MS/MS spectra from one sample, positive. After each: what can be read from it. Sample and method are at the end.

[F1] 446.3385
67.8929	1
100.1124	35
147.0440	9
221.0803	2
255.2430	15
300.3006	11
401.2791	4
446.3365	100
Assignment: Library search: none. Ranked ion formulas (unconfirmed): C26H44N3O3+ (95% of fragment height). If right, neutral C26H43N3O3, [M+H]+. Assuming C26H44N3O3+: main product ions: 401.2791 C24H37N2O3+, 300.3006 C17H38N3O+, 255.2430 C15H31N2O+, 147.0440 C9H7O2+, 100.1124 C6H14N+. It comes off at 530 s.

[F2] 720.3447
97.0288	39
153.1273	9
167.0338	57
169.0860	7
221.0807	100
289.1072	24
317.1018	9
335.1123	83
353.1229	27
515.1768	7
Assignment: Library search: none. Ranked ion formulas (unconfirmed): C33H54NO16+ (92% of fragment height). If right, neutral C33H50O16, [M+NH4]+. Assuming C33H54NO16+: main product ions: 515.1768 C23H31O13+, 353.1229 C17H21O8+, 335.1123 C17H19O7+, 317.1018 C17H17O6+, 289.1072 C16H17O5+, 221.0807 C12H13O4+, 169.0860 C9H13O3+, 167.0338 C8H7O4+, 153.1273 C10H17O+, 97.0288 C5H5O2+. It comes off at 532 s.

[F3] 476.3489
100.1124	35	C6H14N+
153.1272	3	C10H17O+
177.0546	19	C10H9O3+
255.2429	14	C15H31N2O+
300.3007	14	C17H38N3O+
431.2903	3	C25H39N2O4+
476.3482	100	C27H46N3O4+ (precursor)
Assignment: Ion C27H46N3O4+, likely [M+H]+ of C27H45N3O4; structure open. It comes off at 536 s.

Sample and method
Organism: Solanum
Acquired on: Q Exactive Plus
Preparation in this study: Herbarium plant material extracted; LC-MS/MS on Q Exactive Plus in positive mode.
Material: herbarium plant specimen
Method: positive mode, Q Exactive Plus
Dataset: RFA Herbarium Solanum samples 2018
Tags: Solanum, Herbarium
Accession: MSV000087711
